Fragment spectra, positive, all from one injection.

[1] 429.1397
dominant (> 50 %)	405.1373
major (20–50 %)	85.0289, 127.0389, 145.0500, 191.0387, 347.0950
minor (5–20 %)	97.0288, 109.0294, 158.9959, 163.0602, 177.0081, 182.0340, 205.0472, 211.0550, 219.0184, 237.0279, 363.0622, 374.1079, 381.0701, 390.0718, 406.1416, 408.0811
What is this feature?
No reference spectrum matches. No confident formula. Low-mass fragments fit 163.0602 C6H11O5+, 145.0500 C6H9O4+, 127.0389 C6H7O3+, 97.0288 C5H5O2+, 85.0289 C4H5O2+. Eluted at 26 s.

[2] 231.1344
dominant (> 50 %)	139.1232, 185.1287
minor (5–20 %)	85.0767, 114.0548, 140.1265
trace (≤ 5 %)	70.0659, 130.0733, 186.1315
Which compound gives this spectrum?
[M+H]+ of C10H18N2O4; best candidate, uncertain: CC(C)C(NN1CCCC1C(=O)O)C(=O)O. Class: Carboxylic acids and derivatives. Estimated probability 0.70. Eluted at 38 s.
Possible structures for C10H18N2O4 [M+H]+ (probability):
  70% CC(C)C(NN1CCCC1C(=O)O)C(=O)O
  6% 2-(1-carboxybutyldiazenyl)pentanoic acid, CCCC(N=NC(CCC)C(=O)O)C(=O)O
  24% other
Peak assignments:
  m/z 185.1287 C9H17N2O2+ (loss of CH2O2)
  m/z 139.1232 C8H15N2+ (loss of C2H4O4)
  m/z 114.0548 C5H8NO2+ (loss of C5H11NO2)
  m/z 85.0767 C4H9N2+ (loss of C6H10O4)
  m/z 70.0659 C4H8N+ (loss of C6H11NO4)

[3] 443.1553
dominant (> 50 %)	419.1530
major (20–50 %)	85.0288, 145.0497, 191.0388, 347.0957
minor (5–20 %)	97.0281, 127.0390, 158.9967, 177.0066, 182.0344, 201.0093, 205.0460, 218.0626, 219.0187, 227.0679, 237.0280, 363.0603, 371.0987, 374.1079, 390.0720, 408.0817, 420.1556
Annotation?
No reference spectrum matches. No confident formula. Low-mass fragments fit 145.0497 C6H9O4+, 127.0390 C6H7O3+, 97.0281 C5H5O2+, 85.0288 C4H5O2+. Eluted at 50 s.

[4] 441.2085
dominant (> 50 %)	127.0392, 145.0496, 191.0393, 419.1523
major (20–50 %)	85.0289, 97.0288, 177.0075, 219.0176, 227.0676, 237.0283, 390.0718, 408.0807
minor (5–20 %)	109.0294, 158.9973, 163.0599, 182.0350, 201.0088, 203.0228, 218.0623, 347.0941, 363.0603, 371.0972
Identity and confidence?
Best ion formula, uncertain: C17H33N2O11+. Eluted at 50 s.

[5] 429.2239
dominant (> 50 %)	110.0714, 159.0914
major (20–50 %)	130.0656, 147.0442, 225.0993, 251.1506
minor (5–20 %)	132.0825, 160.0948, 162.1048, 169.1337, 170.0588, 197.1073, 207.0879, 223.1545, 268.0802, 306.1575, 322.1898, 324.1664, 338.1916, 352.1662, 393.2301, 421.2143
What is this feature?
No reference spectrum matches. No confident formula. Low-mass fragments fit 169.1337 C9H17N2O+, 159.0914 C10H11N2+, 130.0656 C9H8N+, 110.0714 C5H8N3+. Eluted at 225 s.

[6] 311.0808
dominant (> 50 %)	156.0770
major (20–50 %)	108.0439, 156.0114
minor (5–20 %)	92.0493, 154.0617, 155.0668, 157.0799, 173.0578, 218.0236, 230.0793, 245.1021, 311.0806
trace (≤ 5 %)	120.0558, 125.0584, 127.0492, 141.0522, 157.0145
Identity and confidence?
[M+H]+ of C12H14N4O4S, probably Sulfadimethoxine, COc1cc(NS(=O)(=O)c2ccc(N)cc2)nc(OC)n1. Class: Benzene and substituted derivatives. Estimated probability 0.79. Eluted at 261 s.
Possible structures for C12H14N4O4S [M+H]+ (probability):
  79% Sulfadimethoxine, COc1cc(NS(=O)(=O)c2ccc(N)cc2)nc(OC)n1
  9% sulphamoprine, COc1cc(OC)nc(NS(=O)(=O)c2ccc(N)cc2)n1
  5% Sulfadoxine, COc1ncnc(NS(=O)(=O)c2ccc(N)cc2)c1OC
  7% other
Peak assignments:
  m/z 311.0806 C12H15N4O4S+ (precursor)
  m/z 218.0236 C6H8N3O4S+ (loss of C6H7N)
  m/z 156.0770 C6H10N3O2+ (loss of C6H5NO2S)
  m/z 156.0114 C6H6NO2S+ (loss of C6H9N3O2)
  m/z 154.0617 C6H8N3O2+ (loss of C6H7NO2S)
  m/z 108.0439 C6H6NO+
  m/z 92.0493 C6H6N+

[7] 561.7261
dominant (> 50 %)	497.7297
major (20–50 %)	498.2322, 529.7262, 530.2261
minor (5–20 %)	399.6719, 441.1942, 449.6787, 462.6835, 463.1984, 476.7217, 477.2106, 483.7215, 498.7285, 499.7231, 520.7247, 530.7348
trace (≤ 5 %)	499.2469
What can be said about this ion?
Reads as inorganic or metal-containing ion. Estimated probability 0.80. Eluted at 364 s.

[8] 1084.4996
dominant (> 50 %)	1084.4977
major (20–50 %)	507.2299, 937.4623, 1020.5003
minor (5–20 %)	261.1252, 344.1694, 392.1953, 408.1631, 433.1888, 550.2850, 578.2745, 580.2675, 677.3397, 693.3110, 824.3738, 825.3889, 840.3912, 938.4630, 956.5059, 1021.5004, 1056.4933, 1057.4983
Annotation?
Tentatively Cyclolinopeptide F, CCC(C)C1NC(=O)C(CC[S+](C)[O-])NC(=O)C(C(C)C)NC(=O)C(Cc2c[nH]c3ccccc23)NC(=O)C(Cc2ccccc2)NC(=O)C(Cc2ccccc2)NC(=O)C2CCCN2C(=O)C(CC[S+](C)[O-])NC1=O or a related isomer (C55H73N9O10S2, [M+H]+). Class: Carboxylic acids and derivatives. Estimated probability 0.50. Eluted at 364 s.
Possible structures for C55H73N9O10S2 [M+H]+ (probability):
  26% CC(C)CC1NC(=O)C(CC[S+](C)[O-])NC(=O)C(C(C)C)NC(=O)C(Cc2c[nH]c3ccccc23)NC(=O)C(Cc2ccccc2)NC(=O)C(Cc2ccccc2)NC(=O)C2CCCN2C(=O)C(CC[S+](C)[O-])NC1=O
  18% Cyclolinopeptide F, CCC(C)C1NC(=O)C(CC[S+](C)[O-])NC(=O)C(C(C)C)NC(=O)C(Cc2c[nH]c3ccccc23)NC(=O)C(Cc2ccccc2)NC(=O)C(Cc2ccccc2)NC(=O)C2CCCN2C(=O)C(CC[S+](C)[O-])NC1=O
  56% other
Peak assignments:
  m/z 1084.4977 C55H74N9O10S2+ (precursor)
  m/z 1021.5004 C55H71N7O10S+•
  m/z 1020.5003 C54H70N9O9S+ (loss of CH4OS)

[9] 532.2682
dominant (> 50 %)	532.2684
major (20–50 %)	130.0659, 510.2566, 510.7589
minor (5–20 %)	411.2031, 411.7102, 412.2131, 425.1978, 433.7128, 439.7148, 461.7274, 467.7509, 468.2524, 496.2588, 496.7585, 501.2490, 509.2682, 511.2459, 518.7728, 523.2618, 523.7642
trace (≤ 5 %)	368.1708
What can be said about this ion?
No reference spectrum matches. No confident formula. Neutral losses: CH2O2 + H2O to 468.2524. Low-mass fragments fit 130.0659 C9H8N+. Eluted at 375 s.

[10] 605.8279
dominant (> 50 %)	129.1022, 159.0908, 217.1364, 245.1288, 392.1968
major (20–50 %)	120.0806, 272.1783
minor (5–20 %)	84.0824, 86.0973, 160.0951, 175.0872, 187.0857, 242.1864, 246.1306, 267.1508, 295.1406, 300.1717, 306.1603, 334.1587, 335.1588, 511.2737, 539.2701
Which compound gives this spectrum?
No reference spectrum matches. No confident formula. Low-mass fragments fit 129.1022 C6H13N2O+, 120.0806 C8H10N+. Eluted at 395 s.

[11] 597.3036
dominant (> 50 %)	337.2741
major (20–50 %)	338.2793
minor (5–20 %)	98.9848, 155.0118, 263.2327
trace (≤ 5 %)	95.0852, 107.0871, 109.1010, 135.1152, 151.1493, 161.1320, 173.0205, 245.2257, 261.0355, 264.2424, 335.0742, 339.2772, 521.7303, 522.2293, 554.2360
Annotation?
Best ion formula, uncertain: C27H50O12P+. This ion alone may not settle the call. Estimated probability 0.67. Eluted at 398 s.
Peak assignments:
  m/z 337.2741 C21H37O3+
  m/z 335.0742 C9H20O11P+
  m/z 98.9848 H4O4P+
  m/z 95.0852 C7H11+

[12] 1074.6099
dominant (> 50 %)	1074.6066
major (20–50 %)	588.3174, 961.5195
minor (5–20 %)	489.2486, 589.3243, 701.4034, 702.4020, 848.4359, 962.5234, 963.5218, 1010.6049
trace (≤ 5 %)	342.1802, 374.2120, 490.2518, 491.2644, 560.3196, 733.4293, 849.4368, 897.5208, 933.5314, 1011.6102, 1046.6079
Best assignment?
C56H84N9O10S+; most likely C56H83N9O10S as [M+H]+. No structure assigned. Eluted at 400 s.

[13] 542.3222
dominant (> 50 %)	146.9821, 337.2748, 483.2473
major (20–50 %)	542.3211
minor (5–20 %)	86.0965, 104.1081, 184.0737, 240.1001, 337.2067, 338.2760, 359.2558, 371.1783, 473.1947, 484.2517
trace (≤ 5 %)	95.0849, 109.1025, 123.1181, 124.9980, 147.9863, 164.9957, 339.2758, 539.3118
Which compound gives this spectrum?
C26H50NNaO7P+; most likely C26H50NO7P as [M+Na]+. No structure assigned. Class: Glycerophospholipids. Estimated probability 0.99. Eluted at 404 s.
Peak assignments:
  m/z 359.2558 C21H36NaO3+ (loss of C5H14NO4P)
  m/z 337.2748 C21H37O3+
  m/z 146.9821 C2H5NaO4P+
  m/z 104.1081 C5H14NO+
  m/z 95.0849 C7H11+
  m/z 86.0965 C5H12N+

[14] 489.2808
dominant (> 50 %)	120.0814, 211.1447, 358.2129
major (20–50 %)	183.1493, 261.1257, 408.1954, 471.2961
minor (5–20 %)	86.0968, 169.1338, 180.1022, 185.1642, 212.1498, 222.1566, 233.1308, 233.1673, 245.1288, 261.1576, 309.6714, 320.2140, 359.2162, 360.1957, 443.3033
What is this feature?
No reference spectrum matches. No confident formula. Low-mass fragments fit 169.1338 C9H17N2O+, 120.0814 C8H10N+, 86.0968 C5H12N+. Eluted at 407 s.

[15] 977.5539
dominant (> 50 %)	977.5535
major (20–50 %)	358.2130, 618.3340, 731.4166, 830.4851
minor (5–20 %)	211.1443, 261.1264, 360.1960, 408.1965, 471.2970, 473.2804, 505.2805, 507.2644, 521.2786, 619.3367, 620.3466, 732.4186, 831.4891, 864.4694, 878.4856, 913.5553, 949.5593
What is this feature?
Tentatively Cyclolinopeptide E, CCC(C)C1NC(=O)C(Cc2ccccc2)NC(=O)C(C(C)CC)NC(=O)C2CCCN2C(=O)C(Cc2ccccc2)NC(=O)C(C(C)C)NC(=O)C(C(C)CC)NC(=O)C(CC[S+](C)[O-])NC1=O or a related isomer (C51H76N8O9S, [M+H]+). Class: Carboxylic acids and derivatives. Estimated probability 0.52. Eluted at 408 s.
Possible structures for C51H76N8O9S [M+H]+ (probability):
  30% CCC(C)C1N=C(O)C(Cc2ccccc2)N=C(O)C(CC(C)C)N=C(O)C2CCCN2C(=O)C(Cc2ccccc2)N=C(O)C(C(C)C)N=C(O)C(CC(C)C)N=C(O)C(CC[S+](C)[O-])N=C1O
  10% Cyclolinopeptide E, CCC(C)C1NC(=O)C(Cc2ccccc2)NC(=O)C(C(C)CC)NC(=O)C2CCCN2C(=O)C(Cc2ccccc2)NC(=O)C(C(C)C)NC(=O)C(C(C)CC)NC(=O)C(CC[S+](C)[O-])NC1=O
  60% other
Peak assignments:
  m/z 977.5535 C51H77N8O9S+ (precursor)
  m/z 949.5593 C50H77N8O8S+ (loss of CO)
  m/z 913.5553 C50H73N8O8+ (loss of CH4OS)
  m/z 878.4856 C46H68N7O8S+ (loss of C5H9NO)
  m/z 864.4694 C45H66N7O8S+ (loss of C6H11NO)

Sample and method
Source given for the study: food metagenome
Mass spectrometer: maXis
Study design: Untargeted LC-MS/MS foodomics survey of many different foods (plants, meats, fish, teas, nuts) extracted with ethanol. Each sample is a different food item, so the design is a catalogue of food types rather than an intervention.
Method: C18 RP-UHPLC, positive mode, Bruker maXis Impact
Food type: Flax_seeds
Material: golden flaxseed
Setting: food
Extract: ethanol
Study: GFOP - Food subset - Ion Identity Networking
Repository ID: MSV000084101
